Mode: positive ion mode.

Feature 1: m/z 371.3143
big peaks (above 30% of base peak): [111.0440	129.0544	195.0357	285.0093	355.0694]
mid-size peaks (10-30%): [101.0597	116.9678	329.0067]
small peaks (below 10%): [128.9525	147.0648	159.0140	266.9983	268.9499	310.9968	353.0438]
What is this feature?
Ion formula C22H43O4+; adduct and structure open. Much of the strong signal is not assigned to this ion. Eluted at 1966 s.

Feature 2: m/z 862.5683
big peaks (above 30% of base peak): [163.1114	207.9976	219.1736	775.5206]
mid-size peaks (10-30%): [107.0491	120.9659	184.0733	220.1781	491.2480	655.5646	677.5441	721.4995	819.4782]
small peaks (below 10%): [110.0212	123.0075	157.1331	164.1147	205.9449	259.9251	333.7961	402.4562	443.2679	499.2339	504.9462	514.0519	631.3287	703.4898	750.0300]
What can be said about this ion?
Fragments with one fitting formula: 163.1114 C11H15O+, 107.0491 C7H7O+. Eluted at 1967 s.

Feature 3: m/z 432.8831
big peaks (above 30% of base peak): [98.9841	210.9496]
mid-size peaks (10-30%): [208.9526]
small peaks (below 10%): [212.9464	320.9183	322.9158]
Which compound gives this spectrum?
Reads as inorganic or metal-containing ion. Eluted at 1918 s.

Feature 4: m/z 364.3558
big peaks (above 30% of base peak): [102.1277 [C6H16N+]	364.3564 [precursor]]
mid-size peaks (10-30%): [184.1694 [C11H22NO+ (loss of C13H24)]	198.1851 [C12H24NO+ (loss of C12H22)]]
small peaks (below 10%): [95.0856 [C7H11+]	97.1012 [C7H13+]	100.1120 [C6H14N+]	109.1011 [C8H13+]	111.1166	123.1172	133.1013	149.0227	170.1533 [C10H20NO+ (loss of C14H26)]	212.2006 [C13H26NO+ (loss of C11H20)]	226.2164 [C14H28NO+ (loss of C10H18)]	240.2313 [C15H30NO+ (loss of C9H16)]	245.2257	252.2314	254.2470	266.2837	268.2631	280.2624	282.2786 [C18H36NO+ (loss of C6H10)]	308.2938]
What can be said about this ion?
A weak lead: FA 18:2 amide of hexylamine, C24H45NO, [M+H]+. Eluted at 1922 s.

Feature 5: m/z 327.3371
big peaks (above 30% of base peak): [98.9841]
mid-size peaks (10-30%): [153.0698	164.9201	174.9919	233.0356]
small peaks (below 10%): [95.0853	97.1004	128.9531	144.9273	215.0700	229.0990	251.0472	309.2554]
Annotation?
Fragments with one fitting formula: 97.1004 C7H13+, 95.0853 C7H11+. Eluted at 1992 s.

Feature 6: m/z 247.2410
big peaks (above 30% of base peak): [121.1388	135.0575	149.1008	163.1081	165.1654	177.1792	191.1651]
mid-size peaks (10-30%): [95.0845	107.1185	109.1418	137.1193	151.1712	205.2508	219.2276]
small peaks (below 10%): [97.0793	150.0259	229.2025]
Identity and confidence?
Ion formula C18H31+; adduct and structure open. A better scan would help confirm this. Much of the strong signal is not assigned to this ion. Eluted at 1955 s.

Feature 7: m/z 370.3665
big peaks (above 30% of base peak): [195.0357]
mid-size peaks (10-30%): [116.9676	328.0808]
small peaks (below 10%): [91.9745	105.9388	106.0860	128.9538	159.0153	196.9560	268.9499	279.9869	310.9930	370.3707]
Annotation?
Ion formula probably C23H48NO2+. A better scan would help confirm this. Much of the strong signal is not assigned to this ion. Eluted at 1901 s.

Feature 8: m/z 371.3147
big peaks (above 30% of base peak): [101.0596 [C5H9O2+]	111.0439 [C6H7O2+]	112.0472	129.0543 [C6H9O3+]	130.0576]
mid-size peaks (10-30%): [102.0630	116.1067	147.0649 [C6H11O4+]	286.0088	356.0705]
small peaks (below 10%): [98.0961	116.9670	128.9533	148.0680	150.9770	154.0647	195.0350	196.0391	275.0871	283.2616 [C18H35O2+ (loss of C4H8O2)]	285.0104	305.3803]
Identity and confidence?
Tentatively Di(2-ethylhexyl) adipate, CCCCC(CC)COC(=O)CCCCC(=O)OCC(CC)CCCC (C22H42O4, [M+H]+). Class: Fatty Acyls. Eluted at 1937 s.
Ranked candidates for C22H42O4 [M+H]+: Di(2-ethylhexyl) adipate, CCCCC(CC)COC(=O)CCCCC(=O)OCC(CC)CCCC, p=0.69; Dioctyl adipate, CCCCCCCCOC(=O)CCCCC(=O)OCCCCCCCC, p=0.08; not listed, p=0.23

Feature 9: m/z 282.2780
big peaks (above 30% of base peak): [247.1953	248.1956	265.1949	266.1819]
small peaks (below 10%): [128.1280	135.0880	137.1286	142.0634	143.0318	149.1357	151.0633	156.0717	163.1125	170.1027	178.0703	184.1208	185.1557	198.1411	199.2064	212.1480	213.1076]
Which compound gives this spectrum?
Ion formula probably C18H36NO+. Much of the strong signal is not assigned to this ion. Eluted at 1952 s.

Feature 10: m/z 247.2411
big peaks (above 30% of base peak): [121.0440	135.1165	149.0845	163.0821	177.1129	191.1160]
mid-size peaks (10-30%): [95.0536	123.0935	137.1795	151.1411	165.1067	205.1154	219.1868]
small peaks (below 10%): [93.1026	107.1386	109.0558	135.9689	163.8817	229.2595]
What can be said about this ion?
Ion formula C18H31+; adduct and structure open. A better scan would help confirm this. Much of the strong signal is not assigned to this ion. Eluted at 1890 s.

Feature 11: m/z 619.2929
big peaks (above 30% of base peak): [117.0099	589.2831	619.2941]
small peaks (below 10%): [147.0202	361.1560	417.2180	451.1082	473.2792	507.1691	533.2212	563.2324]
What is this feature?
Losses from the precursor: CH2O to 589.2831, C4H8 to 563.2324. Eluted at 1941 s.

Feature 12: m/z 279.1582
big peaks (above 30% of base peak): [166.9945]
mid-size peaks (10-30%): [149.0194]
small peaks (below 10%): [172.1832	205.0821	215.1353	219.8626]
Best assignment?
Ion formula C16H23O4+; adduct and structure open. A better scan would help confirm this. Much of the strong signal is not assigned to this ion. Eluted at 1882 s.

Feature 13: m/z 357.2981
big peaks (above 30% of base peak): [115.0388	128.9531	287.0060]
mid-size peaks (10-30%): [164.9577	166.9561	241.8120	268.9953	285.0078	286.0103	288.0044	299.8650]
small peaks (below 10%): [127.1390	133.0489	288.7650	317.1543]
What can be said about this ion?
C21H41O4+; most likely C21H40O4 as [M+H]+. No structure assigned. Much of the strong signal is not assigned to this ion. Eluted at 1915 s.

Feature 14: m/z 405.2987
big peaks (above 30% of base peak): [149.0230 [C8H5O3+]]
mid-size peaks (10-30%): [128.9534	208.0697	322.2095	388.2585]
small peaks (below 10%): [95.0856 [C7H11+]	109.1016 [C8H13+]	114.1279	125.0109	134.8647	145.1472	234.9188	264.2686	299.0139	319.7109	336.0461	387.3275]
What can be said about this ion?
Ion formula probably C25H41O4+. Eluted at 1988 s.

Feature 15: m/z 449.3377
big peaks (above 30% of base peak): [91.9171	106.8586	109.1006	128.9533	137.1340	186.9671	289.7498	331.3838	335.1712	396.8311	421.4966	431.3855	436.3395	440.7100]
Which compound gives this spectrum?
Ion formula probably C26H45N2O4+. A better scan would help confirm this. Eluted at 1990 s.

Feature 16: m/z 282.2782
big peaks (above 30% of base peak): [247.2417 [C18H31+ (loss of H2O + NH3)]	265.2522 [C18H33O+ (loss of NH3)]	282.2788 [precursor]]
mid-size peaks (10-30%): [95.0855 [C7H11+ (loss of C11H25NO)]	97.1011 [C7H13+ (loss of C11H23NO)]	111.1168 [C8H15+ (loss of C10H21NO)]	114.0913 [C6H12NO+ (loss of C12H24)]	135.1167 [C10H15+ (loss of C8H21NO)]	149.1323 [C11H17+ (loss of C7H19NO)]]
small peaks (below 10%): [97.0648 [C6H9O+ (loss of C12H27N)]	100.0757 [C5H10NO+ (loss of C13H26)]	107.0854 [C8H11+ (loss of C10H25NO)]	109.1011 [C8H13+ (loss of C10H23NO)]	111.0804 [C7H11O+ (loss of C11H25N)]	121.1011 [C9H13+ (loss of C9H23NO)]	123.1167 [C9H15+ (loss of C9H21NO)]	125.0960 [C8H13O+ (loss of C10H23N)]	128.1068 [C7H14NO+ (loss of C11H22)]	139.1116 [C9H15O+ (loss of C9H21N)]	142.1224 [C8H16NO+ (loss of C10H20)]	153.1272 [C10H17O+ (loss of C8H19N)]	156.1381 [C9H18NO+ (loss of C9H18)]	163.1479	170.1537 [C10H20NO+ (loss of C8H16)]	177.1636	184.1693 [C11H22NO+ (loss of C7H14)]	191.1791	198.1850 [C12H24NO+ (loss of C6H12)]]
What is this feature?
A weak lead: FA 18:1 amide, C18H35NO, [M+H]+. Eluted at 1957 s.

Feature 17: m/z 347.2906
big peaks (above 30% of base peak): [347.2909 [precursor]]
mid-size peaks (10-30%): [128.9536]
small peaks (below 10%): [95.0851 [C7H11+]	97.1011 [C7H13+]	108.0440	109.1010 [C8H13+]	123.1169 [C9H15+]	135.1164 [C10H15+]	149.0233]
What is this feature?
Ion formula C21H40NaO2+; adduct and structure open. This ion alone may not settle the call. Eluted at 1904 s.

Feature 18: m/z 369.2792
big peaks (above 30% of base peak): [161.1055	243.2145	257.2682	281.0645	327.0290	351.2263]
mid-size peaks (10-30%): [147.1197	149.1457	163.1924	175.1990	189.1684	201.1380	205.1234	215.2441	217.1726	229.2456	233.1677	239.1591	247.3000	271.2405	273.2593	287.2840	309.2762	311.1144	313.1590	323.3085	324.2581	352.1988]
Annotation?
Losses from the precursor: CH3NO to 324.2581. Eluted at 1994 s.

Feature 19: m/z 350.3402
big peaks (above 30% of base peak): [350.3409 [precursor]]
mid-size peaks (10-30%): [294.2788 [C19H36NO+ (loss of C4H8)]	315.3040 [C23H39+ (loss of H2O + NH3)]	333.3148 [C23H41O+ (loss of NH3)]]
small peaks (below 10%): [95.0856 [C7H11+]	97.1012 [C7H13+]	109.1010 [C8H13+]	111.1169 [C8H15+]	121.1008 [C9H13+]	123.1166 [C9H15+]	128.1066 [C7H14NO+]	128.9536	135.1166 [C10H15+]	137.1324 [C10H17+]	142.1224 [C8H16NO+]	149.1323 [C11H17+]	156.1377 [C9H18NO+ (loss of C14H26)]	163.1478 [C12H19+ (loss of C11H25NO)]	170.1538 [C10H20NO+ (loss of C13H24)]	184.1694 [C11H22NO+ (loss of C12H22)]	212.1997 [C13H26NO+ (loss of C10H18)]	217.1949	226.2171 [C14H28NO+ (loss of C9H16)]	231.2100	247.2421 [C18H31+ (loss of C5H13NO)]	254.2478 [C16H32NO+ (loss of C7H12)]	265.2523 [C18H33O+ (loss of C5H11N)]	282.2782 [C18H36NO+ (loss of C5H8)]]
Annotation?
A weak lead: FA 23:2 amide, C23H43NO, [M+H]+. Eluted at 1921 s.

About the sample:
Source: Mus musculus
Acquired on: LTQ Orbitrap Velos
Study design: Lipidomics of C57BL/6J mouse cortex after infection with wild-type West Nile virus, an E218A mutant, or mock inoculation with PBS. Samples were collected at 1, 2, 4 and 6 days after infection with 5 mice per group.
Treatment: mock (PBS)
Extract: MPLEx chloroform/methanol, lipid phase
Material: brain cortex
Strain: C57BL/6J
Time: 6 days
Method: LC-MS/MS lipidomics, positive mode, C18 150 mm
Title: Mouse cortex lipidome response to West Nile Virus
Keywords: omics, lipidomics, WNV
Accession: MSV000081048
